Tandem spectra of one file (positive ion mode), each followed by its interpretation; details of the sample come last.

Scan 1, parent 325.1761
55.0548/26
57.0704/112 C4H9+
67.0546/68 C5H7+
69.0702/58 C5H9+
71.0858/58 C5H11+
79.0545/30
81.0701/118 C6H9+
83.0857/45 C6H11+
93.0700/59 C7H9+
95.0856/119 C7H11+
97.1012/39
98.9842/172 H4O4P+
99.0804/43 C6H11O+
107.0854/44 C8H11+
109.1012/89 C8H13+
110.9841/33
119.0855/35
121.1012/60
123.0803/27
123.1169/42 C9H15+
127.1119/40 C8H15O+
133.1011/39
135.1169/53 C10H15+
138.9791/349 C2H4O5P+
143.1066/51 C8H15O2+
147.1168/33
149.0600/57 C9H9O2+
149.1326/28
156.9898/1000 C2H6O6P+
213.0522/410 C6H14O6P+
214.0556/27
269.1146/53 C10H22O6P+ loss of C4H8
289.2522/43
307.2262/40
307.2625/116
308.2659/28
Annotation?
Likely formula C14H29O6P ([M+H]+, ion C14H30O6P+). (p = 0.86). RT 4.2 min.

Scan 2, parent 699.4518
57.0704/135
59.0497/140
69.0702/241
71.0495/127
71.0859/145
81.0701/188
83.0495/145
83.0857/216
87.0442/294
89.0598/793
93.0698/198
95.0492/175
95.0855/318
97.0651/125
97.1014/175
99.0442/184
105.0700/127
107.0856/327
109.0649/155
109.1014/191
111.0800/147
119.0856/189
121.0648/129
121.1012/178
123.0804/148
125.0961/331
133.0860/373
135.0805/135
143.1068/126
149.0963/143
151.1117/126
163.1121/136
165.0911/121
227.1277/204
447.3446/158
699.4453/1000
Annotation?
Small ions: 119.0856 C9H11+, 109.1014 C8H13+, 107.0856 C8H11+, 105.0700 C8H9+, 97.1014 C7H13+, 95.0855 C7H11+, 93.0698 C7H9+, 89.0598 C4H9O2+, 87.0442 C4H7O2+, 83.0857 C6H11+, 81.0701 C6H9+, 71.0859 C5H11+, 69.0702 C5H9+, 59.0497 C3H7O+, 57.0704 C4H9+. Possible markers: 89.0598 (polyethylene glycol unit). Formula candidates: C34H67O14+ 0.13. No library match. RT 4.1 min.

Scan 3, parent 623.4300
57.0704/262 C4H9+
69.0702/186 C5H9+
71.0859/397 C5H11+
73.0287/249 C3H5O2+
81.0701/307 C6H9+
83.0857/249 C6H11+
85.1013/180 C6H13+
87.0442/284 C4H7O2+
89.0598/1000
93.0699/275 C7H9+
95.0856/443 C7H11+
97.1012/150 C7H13+
105.0699/245 C8H9+
107.0855/350 C8H11+
109.0649/153 C7H9O+
109.1013/305 C8H13+
119.0857/262 C9H11+
121.0648/269 C8H9O+
121.1012/253
125.0963/178
133.0860/417
133.1011/238 C10H13+
135.0804/167 C9H11O+
135.1169/196 C10H15+
137.1324/290 C10H17+
145.1009/141 C11H13+
147.1170/143 C11H15+
155.1430/166 C10H19O+
159.1171/137 C12H15+
173.0959/151 C12H13O+
177.1121/178
215.1431/196 C15H19O+
229.1590/144 C16H21O+
435.3245/172 C30H43O2+
447.3484/153 C28H47O4+
623.4361/254 C39H59O6+ precursor
Best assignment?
The ion is C39H59O6+. A better scan would help confirm this. (p = 0.92). RT 4.2 min.

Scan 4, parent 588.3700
55.0547/279 C4H7+
57.0704/267 C4H9+
59.0496/533 C3H7O+
67.0546/390 C5H7+
69.0702/214 C5H9+
71.0859/334 C5H11+
79.0544/196 C6H7+
81.0701/463 C6H9+
83.0493/355 C5H7O+
83.0857/267 C6H11+
87.0442/285 C4H7O2+
89.0598/712 C4H9O2+
93.0700/444 C7H9+
95.0491/209 C6H7O+
95.0855/404 C7H11+
97.1012/509 C7H13+
107.0856/443 C8H11+
109.1012/528 C8H13+
111.0804/232 C7H11O+
119.0858/195 C9H11+
121.0648/218 C8H9O+
121.1013/242
123.0805/216
125.0961/856
133.0860/322 C6H13O3+
133.1011/185 C10H13+
135.0805/203 C9H11O+
143.1067/212 C8H15O2+
149.0963/224 C10H13O+
153.0910/211 C9H13O2+
189.1122/458 C9H17O4+
193.1225/197 C12H17O2+
227.1279/1000 C12H19O4+
245.1380/285 C12H21O5+
399.2376/181 C21H35O7+
447.3466/251 C28H47O4+
Which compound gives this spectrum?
Likely formula C30H50O10 ([M+NH4]+, ion C30H54NO10+). (p = 0.85). RT 4.2 min.

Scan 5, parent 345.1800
55.0548/167 C4H7+
57.0704/179 C4H9+
67.0547/198 C5H7+
69.0702/258 C5H9+
71.0495/100 C4H7O+
71.0859/147 C5H11+
81.0701/313 C6H9+
83.0492/118 C5H7O+
83.0857/255 C6H11+
93.0699/185 C7H9+
95.0856/372 C7H11+
97.0648/95 C6H9O+
97.1013/242 C7H13+
99.0442/86 C5H7O2+
99.0806/116 C6H11O+
105.0336/97 C7H5O+
107.0856/181 C8H11+
109.1012/271 C8H13+
111.0804/103 C7H11O+
111.1168/118 C8H15+
119.0856/95 C9H11+
121.1012/153
123.0804/104
123.1166/115 C9H15+
125.0961/127
127.1118/83 C8H15O+
133.1012/127 C10H13+
135.0805/78 C9H11O+
135.1168/105 C10H15+
139.1119/83 C9H15O+
149.0598/142 C9H9O2+
151.1118/112 C10H15O+
163.0755/231 C10H11O2+
289.1172/167 C11H23NaO5P+ loss of C4H8
309.2423/165
345.1783/1000 C15H31NaO5P+ precursor
What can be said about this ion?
[M+Na]+ of C15H31O5P; best candidate, uncertain: butyl 3-dibutoxyphosphorylpropanoate, CCCCOC(=O)CCP(=O)(OCCCC)OCCCC. This ion alone may not settle the call. (p = 0.65). RT 4.1 min.

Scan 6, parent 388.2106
57.0703/191 C4H9+
60.0448/124
67.0546/170 C5H7+
69.0703/158 C5H9+
71.0858/218 C5H11+
81.0701/333 C6H9+
83.0494/83 C5H7O+
83.0857/191 C6H11+
85.0650/108 C5H9O+
93.0701/199 C7H9+
95.0491/83 C6H7O+
95.0855/391 C7H11+
97.1013/156 C7H13+
99.0442/107 C5H7O2+
99.0805/168 C6H11O+
105.0335/217 C7H5O+
105.0698/115 C8H9+
106.0499/207
107.0856/202 C8H11+
109.1013/255 C8H13+
111.0803/101 C7H11O+
119.0854/102 C9H11+
121.1009/158
123.0807/162
123.1166/126 C9H15+
125.0962/165
127.1118/101 C8H15O+
133.1010/125 C10H13+
135.0804/96 C9H11O+
135.1167/180 C10H15+
137.0960/86 C9H13O+
147.1171/82 C11H15+
163.0754/1000 C10H11O2+
164.0792/118
189.1121/87 C9H17O4+
353.2689/143
Annotation?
The ion is C22H30NO5+. A better scan would help confirm this. (p = 0.93). RT 4.2 min.

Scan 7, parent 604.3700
55.0548/150 C4H7+
57.0704/277 C4H9+
59.0496/192 C3H7O+
67.0546/156 C5H7+
69.0702/161 C5H9+
71.0858/384 C5H11+
73.0288/169 C3H5O2+
81.0701/285 C6H9+
83.0494/131 C5H7O+
83.0857/234 C6H11+
87.0442/399 C4H7O2+
89.0598/1000 C4H9O2+
93.0699/197 C7H9+
95.0492/130 C6H7O+
95.0855/220 C7H11+
97.1013/224 C7H13+
107.0855/265 C8H11+
109.1013/233 C8H13+
121.0647/241 C8H9O+
121.1011/172
123.0802/107
125.0962/492
133.0859/506 C6H13O3+
133.1010/165 C10H13+
135.0802/110 C9H11O+
149.0965/125 C10H13O+
153.0908/124 C9H13O2+
163.1119/144 C11H15O+
165.0904/106 C10H13O2+
177.1122/163 C8H17O4+
189.1122/272 C9H17O4+
227.1278/758 C12H19O4+
228.1317/112
245.1380/190 C12H21O5+
399.2373/113 C21H35O7+
447.3486/161 C28H47O4+
What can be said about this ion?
Likely formula C30H50O11 ([M+NH4]+, ion C30H54NO11+). A better scan would help confirm this. (p = 0.85). RT 4.1 min.

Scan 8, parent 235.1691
57.0704/163 C4H9+
58.0738/8
67.0547/8
69.0704/5
71.0859/17 C5H11+
81.0700/11 C6H9+
93.0697/9
95.0856/18 C7H11+
99.0804/14 C6H11O+
105.0335/19 C7H5O+ benzoyl
105.0700/6
107.0856/8
109.1014/11 C8H13+
119.0855/9
121.1011/10
123.0441/13 C7H7O2+
133.1013/9
135.1168/6
147.1170/6
161.1328/5
179.1067/241 C11H15O2+ loss of C4H8
180.1101/31
192.0906/5
201.0052/7
217.1942/13
235.1693/1000 C15H23O2+ precursor
What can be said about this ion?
Likely 3,5-Ditert-butyl-4-hydroxybenzaldehyde, CC(C)(C)c1cc(C=O)cc(C(C)(C)C)c1O (C15H22O2, [M+H]+). (p = 0.84). RT 4.2 min.
Possible structures for C15H22O2 [M+H]+ (probability): 3,5-Ditert-butyl-4-hydroxybenzaldehyde, CC(C)(C)c1cc(C=O)cc(C(C)(C)C)c1O, p=0.84 | 3,5-Di-tert-butylsalicylaldehyde, CC(C)(C)c1cc(C=O)c(O)c(C(C)(C)C)c1, p=0.06 | other, p=0.10

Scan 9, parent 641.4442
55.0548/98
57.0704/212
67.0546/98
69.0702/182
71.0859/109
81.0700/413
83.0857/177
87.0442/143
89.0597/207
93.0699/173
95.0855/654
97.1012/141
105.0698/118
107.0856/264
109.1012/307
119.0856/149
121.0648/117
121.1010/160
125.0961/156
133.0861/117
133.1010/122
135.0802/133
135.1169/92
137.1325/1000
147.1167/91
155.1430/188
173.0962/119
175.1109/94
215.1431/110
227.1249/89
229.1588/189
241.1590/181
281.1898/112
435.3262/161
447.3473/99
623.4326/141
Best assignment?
Mass differences fit H2O to 623.4326. Formula candidates: C32H65O12+ 0.70. The first would be C32H64O12 as [M+H]+. Under C32H65O12+: fragments: 623.4326 C32H63O11+, 281.1898 C20H25O+, 241.1590 C17H21O+, 229.1588 C16H21O+, 215.1431 C15H19O+, 175.1109 C12H15O+, 173.0962 C12H13O+, 155.1430 C10H19O+, 147.1167 C11H15+, 137.1325 C10H17+, 135.1169 C10H15+, 135.0802 C9H11O+, 133.1010 C10H13+, 133.0861 C6H13O3+, 121.0648 C8H9O+, 119.0856 C9H11+, 109.1012 C8H13+, 107.0856 C8H11+, 105.0698 C8H9+, 97.1012 C7H13+, 95.0855 C7H11+, 93.0699 C7H9+, 89.0597 C4H9O2+, 87.0442 C4H7O2+, 83.0857 C6H11+, 81.0700 C6H9+, 71.0859 C5H11+, 69.0702 C5H9+, 67.0546 C5H7+, 57.0704 C4H9+, 55.0548 C4H7+. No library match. RT 4.2 min.

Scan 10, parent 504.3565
55.0547/262 C4H7+
57.0704/303 C4H9+
67.0546/276 C5H7+
69.0702/296 C5H9+
71.0859/315 C5H11+
81.0700/448 C6H9+
83.0493/189 C5H7O+
83.0857/391 C6H11+
85.0648/190 C5H9O+
93.0699/315 C7H9+
95.0492/301 C6H7O+
95.0856/448 C7H11+
97.0648/216 C6H9O+
97.1012/479 C7H13+
99.0804/350 C6H11O+
107.0856/406 C8H11+
109.0648/167 C7H9O+
109.1012/479 C8H13+
111.0803/335 C7H11O+
119.0856/182 C9H11+
121.1012/253
123.1167/215 C9H15+
125.0961/725
127.1116/265 C8H15O+
133.1010/198 C10H13+
135.0803/154 C9H11O+
153.0910/245 C9H13O2+
171.1015/156 C9H15O3+
189.1122/416 C9H17O4+
201.1485/210 C11H21O3+
227.1277/1000 C12H19O4+
228.1312/171
245.1378/603 C12H21O5+
299.2213/338 C17H31O4+
447.3473/158
469.3174/451 C26H45O7+ loss of H2O + NH3
Best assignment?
Best ion formula, uncertain: C26H50NO8+. RT 4.1 min.

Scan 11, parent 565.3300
57.0704/291 C4H9+
59.0496/153 C3H7O+
67.0546/174 C5H7+
71.0495/193 C4H7O+
71.0859/280 C5H11+
81.0701/272 C6H9+
83.0857/175 C6H11+
87.0442/357 C4H7O2+
89.0597/706 C4H9O2+
93.0699/282 C7H9+
95.0490/177 C6H7O+
95.0856/327 C7H11+
97.0646/167 C6H9O+
97.1014/171 C7H13+
99.0441/266 C5H7O2+
105.0698/163 C8H9+
107.0855/355 C8H11+
109.0651/181 C7H9O+
109.1013/300 C8H13+
111.0802/154 C7H11O+
119.0853/156 C9H11+
121.0650/182 C8H9O+
121.1013/249
123.0803/188
125.0963/389
133.0859/368 C6H13O3+
133.1011/195 C10H13+
135.0808/178 C9H11O+
137.0961/155 C9H13O+
147.1169/161 C11H15+
149.0960/177 C10H13O+
153.0908/167 C9H13O2+
163.1118/161 C11H15O+
165.0909/186 C10H13O2+
177.1121/194 C8H17O4+
565.3322/1000 C29H50NaO9+ precursor
Identity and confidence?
Best ion formula, uncertain: C29H50NaO9+. This ion alone may not settle the call. (p = 0.54). RT 4.1 min.

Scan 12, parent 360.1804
105.0335/482 C7H5O+
106.0368/35
163.0753/1000 C10H11O2+
164.0787/113
Annotation?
[M+NH4]+ of C20H22O5; best candidate, uncertain: Di(propylene glycol) dibenzoate, CC(COCC(C)OC(=O)c1ccccc1)OC(=O)c1ccccc1. (p = 0.63). RT 4.2 min.
Possible structures for C20H22O5 [M+NH4]+ (probability): Di(propylene glycol) dibenzoate, CC(COCC(C)OC(=O)c1ccccc1)OC(=O)c1ccccc1, p=0.63 | 2-(2-benzoyloxypropoxy)propyl benzoate, CC(COC(=O)c1ccccc1)OCC(C)OC(=O)c1ccccc1, p=0.14 | 2-(1-benzoyloxypropan-2-yloxy)propyl benzoate, CC(COC(=O)c1ccccc1)OC(C)COC(=O)c1ccccc1, p=0.06 | 3-(3-benzoyloxypropoxy)propyl benzoate, O=C(OCCCOCCCOC(=O)c1ccccc1)c1ccccc1, p=0.04 | other, p=0.13

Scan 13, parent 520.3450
55.0548/348 C4H7+
57.0704/789 C4H9+
59.0496/270 C3H7O+
67.0546/331 C5H7+
69.0703/551 C5H9+
71.0859/360 C5H11+
81.0701/505 C6H9+
83.0857/651 C6H11+
89.0598/564 C4H9O2+
93.0699/424 C7H9+
95.0855/514 C7H11+
97.0648/327 C6H9O+
97.1012/676 C7H13+
99.0804/306 C6H11O+
107.0854/597 C8H11+
109.1013/623 C8H13+
111.0805/325 C7H11O+
121.1011/334
123.0804/338
125.0598/360 C7H9O2+
125.0961/1000
127.1117/675 C8H15O+
133.1009/279 C10H13+
135.0804/331 C9H11O+
143.0704/522 C7H11O3+
143.1068/316 C8H15O2+
149.0961/297 C10H13O+
189.1120/470 C9H17O4+
201.1484/960 C11H21O3+
213.1119/275 C11H17O4+
227.1277/638 C12H19O4+
245.1379/538 C12H21O5+
341.1962/406
359.2062/340 C18H31O7+
371.2425/411 C20H35O6+
485.3120/406 C26H45O8+ loss of H2O + NH3
Best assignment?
Best ion formula, uncertain: C26H50NO9+. A better scan would help confirm this. (p = 0.69). RT 4.1 min.

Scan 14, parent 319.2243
55.0547/31 C4H7+
57.0703/35 C4H9+
69.0703/46 C5H9+
71.0859/44 C5H11+
81.0700/78 C6H9+
83.0495/56 C5H7O+
83.0856/37 C6H11+
93.0700/45 C7H9+
95.0856/87 C7H11+
97.1014/38 C7H13+
99.0441/27 C5H7O2+
99.0804/41 C6H11O+
105.0698/26 C8H9+
107.0857/41 C8H11+
109.1014/46 C8H13+
119.0854/39 C9H11+
121.1010/36
123.0805/29
125.0958/33
133.1011/28 C10H13+
135.0801/30 C9H11O+
137.0958/27 C9H13O+
147.1169/28 C11H15+
151.1119/32 C10H15O+
161.1324/28 C12H17+
165.0915/38 C10H13O2+
183.1019/77 C10H15O3+
219.1384/43
243.1380/180
243.2099/27
255.1267/31
261.2220/37 C18H29O+ loss of H3NaO2
279.2315/30 C18H31O2+ loss of HNaO
285.1480/73
303.1580/70
319.2239/1000 C18H32NaO3+ precursor
Which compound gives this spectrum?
Likely formula C18H32O3 ([M+Na]+, ion C18H32NaO3+). A better scan would help confirm this. (p = 0.85). RT 4.2 min.

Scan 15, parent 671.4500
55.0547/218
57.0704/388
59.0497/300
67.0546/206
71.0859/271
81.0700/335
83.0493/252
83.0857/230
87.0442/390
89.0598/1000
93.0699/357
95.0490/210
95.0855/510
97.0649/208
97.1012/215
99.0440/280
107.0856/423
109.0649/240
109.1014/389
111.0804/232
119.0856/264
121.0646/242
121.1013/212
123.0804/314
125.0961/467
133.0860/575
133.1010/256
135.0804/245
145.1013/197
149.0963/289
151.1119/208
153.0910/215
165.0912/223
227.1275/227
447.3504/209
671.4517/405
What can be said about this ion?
Small ions: 145.1013 C11H13+, 133.1010 C10H13+, 119.0856 C9H11+, 109.1014 C8H13+, 107.0856 C8H11+, 97.1012 C7H13+, 95.0855 C7H11+, 93.0699 C7H9+, 89.0598 C4H9O2+, 87.0442 C4H7O2+, 83.0857 C6H11+, 81.0700 C6H9+, 71.0859 C5H11+, 67.0546 C5H7+, 59.0497 C3H7O+, 57.0704 C4H9+, 55.0547 C4H7+. Possible markers: 89.0598 (polyethylene glycol unit). Formula candidates: C40H63O8+ 0.22. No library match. RT 4.1 min.

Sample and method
Organism: Homo sapiens
Acquired on: Q Exactive
Run details: time: day 0; material: arm skin swab; extract: ethanol-water (9:1); method: C18 reverse phase, positive ESI, Q Exactive
